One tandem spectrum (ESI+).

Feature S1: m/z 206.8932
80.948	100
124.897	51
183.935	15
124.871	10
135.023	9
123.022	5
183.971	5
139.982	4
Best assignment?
Likely inorganic or metal-containing ion. Eluted at 40 s.

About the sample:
Source given for the study: environmental samples
MS platform: Q Exactive
Extract: solid phase extraction (PPL), methanol
Material: soil dissolved organic matter
Method: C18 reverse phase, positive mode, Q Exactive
Setting: Amazon rain-forest soil
Data set: Soil DOM
Tags: DOM, Dissolved Organic Matter, Environmnetal Metabolomics, Soil
